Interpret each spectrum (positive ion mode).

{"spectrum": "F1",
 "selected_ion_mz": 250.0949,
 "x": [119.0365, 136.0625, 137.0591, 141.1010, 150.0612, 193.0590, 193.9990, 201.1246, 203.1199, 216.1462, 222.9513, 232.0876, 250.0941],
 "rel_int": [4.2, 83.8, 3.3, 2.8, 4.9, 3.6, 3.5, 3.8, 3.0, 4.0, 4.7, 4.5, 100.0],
 "ann": ["", "C5H6N5+", "", "", "", "", "", "", "", "", "", "", "precursor"]}
Likely formula C10H11N5O3 ([M+H]+, ion C10H12N5O3+). Observed at 1.4 min.
Chance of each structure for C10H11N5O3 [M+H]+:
  10% Nc1ncnc2c1ncn2C1OC(CO)C=C1O
  6% Nc1ncnc2c1ncn2C1C=C(O)C(CO)O1 (in silico)
  3% Nc1ncnc2c1ncn2C1OC(CO)C2OC21
  81% other

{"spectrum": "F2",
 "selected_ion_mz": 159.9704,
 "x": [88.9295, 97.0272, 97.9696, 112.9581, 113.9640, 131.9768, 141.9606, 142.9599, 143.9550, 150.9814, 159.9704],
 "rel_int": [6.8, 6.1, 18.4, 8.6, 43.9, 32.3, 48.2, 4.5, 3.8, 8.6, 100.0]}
Likely inorganic or metal-containing ion. Observed at 1.4 min.

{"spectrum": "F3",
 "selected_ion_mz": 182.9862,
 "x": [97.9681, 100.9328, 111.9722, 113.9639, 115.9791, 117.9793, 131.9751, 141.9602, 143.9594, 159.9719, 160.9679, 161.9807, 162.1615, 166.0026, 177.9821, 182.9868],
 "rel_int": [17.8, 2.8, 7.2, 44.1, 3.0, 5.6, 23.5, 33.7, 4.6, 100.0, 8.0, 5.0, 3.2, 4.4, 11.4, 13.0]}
Likely inorganic or metal-containing ion. Observed at 1.2 min.

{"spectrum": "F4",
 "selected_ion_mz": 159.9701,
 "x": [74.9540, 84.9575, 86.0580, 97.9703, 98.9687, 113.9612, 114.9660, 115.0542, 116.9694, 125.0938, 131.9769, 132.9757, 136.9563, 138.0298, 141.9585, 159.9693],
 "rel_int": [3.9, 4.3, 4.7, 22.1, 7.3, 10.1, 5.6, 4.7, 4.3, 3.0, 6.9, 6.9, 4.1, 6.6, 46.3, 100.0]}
Likely inorganic or metal-containing ion. Observed at 1.4 min.

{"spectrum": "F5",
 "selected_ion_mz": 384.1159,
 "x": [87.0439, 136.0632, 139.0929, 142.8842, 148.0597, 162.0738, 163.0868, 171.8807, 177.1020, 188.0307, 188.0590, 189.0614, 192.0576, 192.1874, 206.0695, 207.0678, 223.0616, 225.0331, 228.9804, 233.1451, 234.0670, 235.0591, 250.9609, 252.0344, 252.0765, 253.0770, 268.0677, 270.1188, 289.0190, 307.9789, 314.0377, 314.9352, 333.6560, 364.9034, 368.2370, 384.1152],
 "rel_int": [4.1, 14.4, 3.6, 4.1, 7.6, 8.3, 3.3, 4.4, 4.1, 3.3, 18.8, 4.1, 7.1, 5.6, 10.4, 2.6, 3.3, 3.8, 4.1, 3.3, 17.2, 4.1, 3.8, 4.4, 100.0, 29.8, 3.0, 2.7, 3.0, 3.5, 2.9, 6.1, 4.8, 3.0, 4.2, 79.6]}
[M+H]+ of C14H17N5O8, probably S-N6-succinyladenosine, O=C(O)CC(Nc1ncnc2c1ncn2C1OC(CO)C(O)C1O)C(=O)O. Observed at 1.4 min.

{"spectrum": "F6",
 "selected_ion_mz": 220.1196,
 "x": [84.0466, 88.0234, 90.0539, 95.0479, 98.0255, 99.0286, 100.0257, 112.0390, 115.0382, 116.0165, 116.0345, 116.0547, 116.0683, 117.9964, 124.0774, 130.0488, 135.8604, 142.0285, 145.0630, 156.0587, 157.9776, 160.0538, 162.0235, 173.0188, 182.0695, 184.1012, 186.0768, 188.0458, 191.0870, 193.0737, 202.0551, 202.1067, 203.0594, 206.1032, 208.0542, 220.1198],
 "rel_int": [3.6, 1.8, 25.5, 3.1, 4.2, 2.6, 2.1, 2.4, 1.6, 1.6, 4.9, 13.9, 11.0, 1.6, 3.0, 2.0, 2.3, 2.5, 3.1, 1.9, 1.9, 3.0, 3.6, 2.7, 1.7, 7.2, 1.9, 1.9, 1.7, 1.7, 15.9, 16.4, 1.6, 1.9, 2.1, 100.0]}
Best ion formula, uncertain: C10H14N5O+. Observed at 1.4 min.

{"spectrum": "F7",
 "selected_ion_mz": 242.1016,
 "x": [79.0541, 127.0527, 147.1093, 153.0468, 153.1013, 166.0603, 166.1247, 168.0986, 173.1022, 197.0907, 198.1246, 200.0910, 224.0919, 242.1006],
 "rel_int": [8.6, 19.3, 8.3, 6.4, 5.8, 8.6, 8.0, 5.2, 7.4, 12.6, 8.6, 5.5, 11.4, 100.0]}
Best ion formula, uncertain: C9H17NNaO5+. This ion alone may not settle the call. Observed at 1.5 min.

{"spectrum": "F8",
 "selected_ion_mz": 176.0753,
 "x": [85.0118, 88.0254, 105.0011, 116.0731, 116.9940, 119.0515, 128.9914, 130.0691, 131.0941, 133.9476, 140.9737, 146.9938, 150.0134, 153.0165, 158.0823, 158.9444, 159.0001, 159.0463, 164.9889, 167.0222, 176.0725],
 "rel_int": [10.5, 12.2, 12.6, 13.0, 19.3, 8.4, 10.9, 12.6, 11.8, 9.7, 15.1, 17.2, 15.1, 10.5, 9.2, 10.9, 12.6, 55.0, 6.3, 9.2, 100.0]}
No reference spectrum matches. Formula: undetermined. Losses from the precursor: CH2O2 to 130.0691, C3H9NO2 to 85.0118. Observed at 1.4 min.

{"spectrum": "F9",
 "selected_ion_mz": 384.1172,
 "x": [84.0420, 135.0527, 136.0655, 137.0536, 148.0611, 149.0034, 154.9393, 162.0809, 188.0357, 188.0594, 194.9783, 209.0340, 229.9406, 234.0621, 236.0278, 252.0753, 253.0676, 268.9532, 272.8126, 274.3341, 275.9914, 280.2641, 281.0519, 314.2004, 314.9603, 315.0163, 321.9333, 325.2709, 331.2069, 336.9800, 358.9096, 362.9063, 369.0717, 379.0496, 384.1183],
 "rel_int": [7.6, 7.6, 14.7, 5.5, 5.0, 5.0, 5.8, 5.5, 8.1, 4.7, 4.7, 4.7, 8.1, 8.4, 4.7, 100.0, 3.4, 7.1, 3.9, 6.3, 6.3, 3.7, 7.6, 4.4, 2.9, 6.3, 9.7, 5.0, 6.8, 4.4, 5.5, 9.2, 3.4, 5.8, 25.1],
 "ann": ["", "", "", "", "C5H10NO4+", "", "", "", "", "", "", "", "", "", "", "C11H12N2O5+•", "", "", "", "", "", "", "C10H9N4O6+", "", "", "", "", "", "", "", "", "", "", "", "precursor"]}
Tentatively S-N6-succinyladenosine, O=C(O)CC(Nc1ncnc2c1ncn2C1OC(CO)C(O)C1O)C(=O)O (C14H17N5O8, [M+H]+). Observed at 1.4 min.
Chance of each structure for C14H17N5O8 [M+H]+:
  51% S-N6-succinyladenosine, O=C(O)CC(Nc1ncnc2c1ncn2C1OC(CO)C(O)C1O)C(=O)O
  49% other

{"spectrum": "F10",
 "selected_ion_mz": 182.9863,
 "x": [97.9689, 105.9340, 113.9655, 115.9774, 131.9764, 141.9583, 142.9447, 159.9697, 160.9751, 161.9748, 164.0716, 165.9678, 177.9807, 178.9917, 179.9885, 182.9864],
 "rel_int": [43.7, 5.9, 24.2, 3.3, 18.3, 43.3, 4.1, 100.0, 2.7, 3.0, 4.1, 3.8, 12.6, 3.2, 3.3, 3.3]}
Likely inorganic or metal-containing ion. Observed at 1.2 min.

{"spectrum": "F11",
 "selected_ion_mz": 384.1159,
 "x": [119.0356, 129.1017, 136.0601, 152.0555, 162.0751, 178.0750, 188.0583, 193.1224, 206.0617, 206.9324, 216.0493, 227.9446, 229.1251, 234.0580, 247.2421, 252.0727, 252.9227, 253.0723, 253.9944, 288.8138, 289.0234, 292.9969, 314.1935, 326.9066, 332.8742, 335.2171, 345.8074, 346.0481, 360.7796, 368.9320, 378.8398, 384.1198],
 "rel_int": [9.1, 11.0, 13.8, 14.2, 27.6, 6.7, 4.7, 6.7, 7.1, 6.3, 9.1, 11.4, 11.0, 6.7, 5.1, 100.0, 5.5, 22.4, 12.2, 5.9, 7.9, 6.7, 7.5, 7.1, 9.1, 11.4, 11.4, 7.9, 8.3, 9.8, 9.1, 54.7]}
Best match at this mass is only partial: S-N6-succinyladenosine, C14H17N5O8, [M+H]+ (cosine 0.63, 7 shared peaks). Formula: undetermined. Losses from the precursor: C5H8O4 to 252.0727. Observed at 1.3 min.

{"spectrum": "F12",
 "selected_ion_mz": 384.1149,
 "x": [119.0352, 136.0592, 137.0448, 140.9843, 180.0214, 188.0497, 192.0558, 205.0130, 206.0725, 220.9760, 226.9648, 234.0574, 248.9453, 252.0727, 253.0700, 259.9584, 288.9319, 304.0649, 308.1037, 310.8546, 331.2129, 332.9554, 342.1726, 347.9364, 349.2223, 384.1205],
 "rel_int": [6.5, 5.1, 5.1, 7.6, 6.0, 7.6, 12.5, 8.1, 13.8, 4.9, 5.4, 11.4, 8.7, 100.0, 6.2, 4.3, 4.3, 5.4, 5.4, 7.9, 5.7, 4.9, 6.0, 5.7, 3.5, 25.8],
 "ann": ["C5H3N4+", "", "C4H9O5+", "", "", "", "", "", "C13H8N3+", "", "", "", "", "C9H10N5O4+", "", "", "", "", "", "", "", "", "", "", "", ""]}
[M+H]+ of C14H17N5O8, probably S-N6-succinyladenosine, O=C(O)CC(Nc1ncnc2c1ncn2C1OC(CO)C(O)C1O)C(=O)O. Observed at 1.2 min.
Chance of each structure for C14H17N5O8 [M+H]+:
  82% S-N6-succinyladenosine, O=C(O)CC(Nc1ncnc2c1ncn2C1OC(CO)C(O)C1O)C(=O)O
  9% Nc1nc2c(c(=O)[nH]1)n(CC=CC(=O)O)c(=O)n2C1OC(CO)C(O)C1O
  9% other

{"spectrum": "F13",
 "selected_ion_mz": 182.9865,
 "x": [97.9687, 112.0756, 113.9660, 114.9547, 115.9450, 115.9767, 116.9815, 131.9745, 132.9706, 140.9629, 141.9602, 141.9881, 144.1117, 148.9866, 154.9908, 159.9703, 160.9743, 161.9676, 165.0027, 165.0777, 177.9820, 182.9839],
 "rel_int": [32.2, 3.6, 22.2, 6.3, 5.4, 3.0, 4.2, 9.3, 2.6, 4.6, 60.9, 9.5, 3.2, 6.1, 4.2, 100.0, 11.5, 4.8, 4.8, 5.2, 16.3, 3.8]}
Likely inorganic or metal-containing ion. Observed at 1.2 min.

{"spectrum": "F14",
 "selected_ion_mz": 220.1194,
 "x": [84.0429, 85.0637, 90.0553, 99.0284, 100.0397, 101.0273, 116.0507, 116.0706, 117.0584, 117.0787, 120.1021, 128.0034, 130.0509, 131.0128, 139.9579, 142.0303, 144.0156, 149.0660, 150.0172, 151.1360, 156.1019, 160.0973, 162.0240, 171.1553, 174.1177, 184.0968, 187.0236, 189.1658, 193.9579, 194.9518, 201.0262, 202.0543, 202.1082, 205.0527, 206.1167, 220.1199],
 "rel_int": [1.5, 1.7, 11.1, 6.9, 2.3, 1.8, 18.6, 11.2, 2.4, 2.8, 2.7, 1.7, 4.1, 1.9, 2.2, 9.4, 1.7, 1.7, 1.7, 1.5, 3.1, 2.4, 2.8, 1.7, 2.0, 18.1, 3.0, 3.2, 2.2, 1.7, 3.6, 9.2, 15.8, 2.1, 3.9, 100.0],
 "ann": ["", "", "C3H8NO2+", "", "C4H6NO2+", "", "C8H6N+", "C5H10NO2+", "C8H7N+•", "", "C5H14NO2+", "", "C5H8NO3+ (loss of C4H10O2)", "", "", "", "", "", "", "", "C8H14NO2+ (loss of CH2O2 + H2O)", "C7H14NO3+ (loss of C2H4O2)", "", "", "", "C9H14NO3+ (loss of 2 H2O)", "", "", "", "", "", "", "C9H16NO4+ (loss of H2O)", "", "", "precursor"]}
Best ion formula, uncertain: C9H18NO5+. This scan alone may not settle the call. Observed at 1.4 min.
Chance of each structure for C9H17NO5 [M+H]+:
  24% pantothenic acid, CC(C)(CO)C(O)C(=O)NCCC(=O)O
  76% other

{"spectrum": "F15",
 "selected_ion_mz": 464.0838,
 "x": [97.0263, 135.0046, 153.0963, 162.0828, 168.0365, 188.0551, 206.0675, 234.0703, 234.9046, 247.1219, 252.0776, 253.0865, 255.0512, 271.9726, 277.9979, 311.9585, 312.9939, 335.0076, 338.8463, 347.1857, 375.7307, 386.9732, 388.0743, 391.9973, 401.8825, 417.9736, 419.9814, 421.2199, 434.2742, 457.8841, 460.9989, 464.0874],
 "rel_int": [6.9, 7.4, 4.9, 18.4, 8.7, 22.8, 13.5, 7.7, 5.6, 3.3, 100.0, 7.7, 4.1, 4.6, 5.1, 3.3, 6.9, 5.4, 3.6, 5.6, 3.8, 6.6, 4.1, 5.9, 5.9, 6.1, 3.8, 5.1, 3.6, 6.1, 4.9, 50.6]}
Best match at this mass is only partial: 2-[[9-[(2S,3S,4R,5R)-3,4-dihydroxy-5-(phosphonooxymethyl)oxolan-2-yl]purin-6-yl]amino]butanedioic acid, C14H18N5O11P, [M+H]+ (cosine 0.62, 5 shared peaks). Formula: undetermined. Observed at 1.2 min.

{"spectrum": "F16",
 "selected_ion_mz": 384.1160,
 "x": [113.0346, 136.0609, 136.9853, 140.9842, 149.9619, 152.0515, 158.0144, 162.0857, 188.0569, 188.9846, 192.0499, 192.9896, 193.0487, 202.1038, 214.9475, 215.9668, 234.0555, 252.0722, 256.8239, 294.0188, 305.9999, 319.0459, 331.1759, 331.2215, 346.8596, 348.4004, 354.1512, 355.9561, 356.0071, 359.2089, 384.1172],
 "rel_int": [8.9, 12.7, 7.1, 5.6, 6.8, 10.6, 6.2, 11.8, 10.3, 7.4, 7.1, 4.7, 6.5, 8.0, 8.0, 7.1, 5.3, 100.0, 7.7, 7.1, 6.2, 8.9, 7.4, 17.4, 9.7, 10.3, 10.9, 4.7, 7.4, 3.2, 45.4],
 "ann": ["C4H5N2O2+", "C4H10NO4+", "", "", "", "", "", "", "C8H6N5O+", "", "C6H10NO6+", "", "", "", "", "", "", "", "", "", "", "", "", "", "", "", "", "", "", "", "precursor"]}
[M+H]+ of C14H17N5O8, probably S-N6-succinyladenosine, O=C(O)CC(Nc1ncnc2c1ncn2C1OC(CO)C(O)C1O)C(=O)O. Observed at 1.1 min.
Chance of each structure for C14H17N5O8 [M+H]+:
  78% S-N6-succinyladenosine, O=C(O)CC(Nc1ncnc2c1ncn2C1OC(CO)C(O)C1O)C(=O)O
  22% other

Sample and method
Organism or sample type: Mus musculus
Acquired on: Bruker impact HD (Q-TOF)
Preparation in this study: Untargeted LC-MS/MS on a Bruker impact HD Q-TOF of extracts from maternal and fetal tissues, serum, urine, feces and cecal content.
Sample metadata: time: embryonic day 17.5; material: maternal brain
Study: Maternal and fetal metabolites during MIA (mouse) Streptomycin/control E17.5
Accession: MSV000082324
